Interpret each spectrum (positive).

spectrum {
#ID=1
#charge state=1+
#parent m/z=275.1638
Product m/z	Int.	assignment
81.0704	0.363	C6H9+ (loss of C11H14O3)
121.0649	0.318	C8H9O+ (loss of C9H14O2)
136.0618	1.000
147.0804	0.236	C10H11O+ (loss of C7H12O2)
159.1165	0.208
173.0960	0.264	C12H13O+ (loss of C5H10O2)
201.1638	0.250	C15H21+ (loss of C2H2O3)
211.1480	0.623	C16H19+ (loss of CH2O2 + H2O)
229.1587	0.482	C16H21O+ (loss of CH2O2)
275.1634	0.630	C17H23O3+ (precursor)
}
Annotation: Ion C17H23O3+, likely [M+H]+ of C17H22O3; structure open. Observed at 3.8 min.

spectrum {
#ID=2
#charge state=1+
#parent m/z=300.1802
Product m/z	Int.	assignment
74.0970	1.000	C4H12N+
95.0859	0.316	C7H11+
107.0859	0.318	C8H11+ (loss of C7H15NO5)
109.1014	0.317	C8H13+ (loss of C7H13NO5)
119.0856	0.344	C9H11+ (loss of C6H15NO5)
136.0617	0.792
145.1010	0.370
147.0805	0.459	C10H11O+ (loss of C5H15NO4)
187.1115	0.419	C13H15O+ (loss of C2H11NO4)
244.2061	0.646
}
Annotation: Best ion formula, uncertain: C15H26NO5+. Observed at 3.8 min.

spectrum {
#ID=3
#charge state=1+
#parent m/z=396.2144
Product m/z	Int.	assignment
57.0704	0.061	C4H9+
74.0970	0.607	C4H12N+
107.0857	0.052	C8H11+
119.0858	0.052	C9H11+
136.0618	0.292
147.1168	0.046
187.1114	0.058	C13H15O+
297.1457	0.242	C17H22NaO3+ (loss of C5H9NO)
298.1497	0.064
396.2142	1.000	C22H31NNaO4+ (precursor)
}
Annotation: Best ion formula, uncertain: C22H31NNaO4+. Another ion of the same compound would help confirm this. Observed at 3.8 min.

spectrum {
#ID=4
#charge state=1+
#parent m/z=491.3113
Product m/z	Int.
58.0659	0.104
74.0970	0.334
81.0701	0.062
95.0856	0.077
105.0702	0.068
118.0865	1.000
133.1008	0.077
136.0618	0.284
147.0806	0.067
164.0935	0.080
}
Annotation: Small ions: 164.0935 C7H10N5+, 118.0865 C5H12NO2+, 105.0702 C8H9+, 95.0856 C7H11+, 81.0701 C6H9+. No formula scored well. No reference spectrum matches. Observed at 3.8 min.

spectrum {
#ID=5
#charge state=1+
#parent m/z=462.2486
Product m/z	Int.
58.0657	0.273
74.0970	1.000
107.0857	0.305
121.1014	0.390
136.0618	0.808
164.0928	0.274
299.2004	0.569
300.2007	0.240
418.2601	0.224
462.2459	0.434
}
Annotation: Losses from the precursor: CO2 to 418.2601. Small ions: 107.0857 C8H11+, 74.0970 C4H12N+. No formula scored well. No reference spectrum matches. Observed at 3.9 min.

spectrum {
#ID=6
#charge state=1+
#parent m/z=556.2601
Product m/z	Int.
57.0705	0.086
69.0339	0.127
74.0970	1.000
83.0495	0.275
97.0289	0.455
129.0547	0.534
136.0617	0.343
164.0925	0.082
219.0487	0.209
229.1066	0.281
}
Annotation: Small ions: 129.0547 C6H9O3+, 97.0289 C5H5O2+, 83.0495 C5H7O+, 74.0970 C4H12N+, 69.0339 C4H5O+. No formula scored well. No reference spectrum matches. Observed at 3.9 min.

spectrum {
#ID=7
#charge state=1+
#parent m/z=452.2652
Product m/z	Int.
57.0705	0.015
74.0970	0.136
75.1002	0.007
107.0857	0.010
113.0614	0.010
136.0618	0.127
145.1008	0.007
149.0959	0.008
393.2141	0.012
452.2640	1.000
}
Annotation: Small ions: 149.0959 C10H13O+, 107.0857 C8H11+. No formula scored well. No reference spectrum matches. Observed at 3.9 min.

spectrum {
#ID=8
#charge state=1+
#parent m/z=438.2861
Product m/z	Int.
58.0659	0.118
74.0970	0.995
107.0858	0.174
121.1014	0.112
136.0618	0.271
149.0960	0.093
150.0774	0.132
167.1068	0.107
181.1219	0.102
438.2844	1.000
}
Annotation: Small ions: 167.1068 C10H15O2+, 150.0774 C6H8N5+, 149.0960 C10H13O+, 107.0858 C8H11+. No formula scored well. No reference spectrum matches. Observed at 3.9 min.

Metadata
Source given for the study: environmental samples
Acquired on: Q Exactive HF
Preparation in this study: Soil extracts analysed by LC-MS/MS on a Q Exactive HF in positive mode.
Method: positive mode LC-MS/MS, Q Exactive HF
Material: forest soil
Setting: forest
Project: Tuebingen Forest Soil Meta-Metabolome
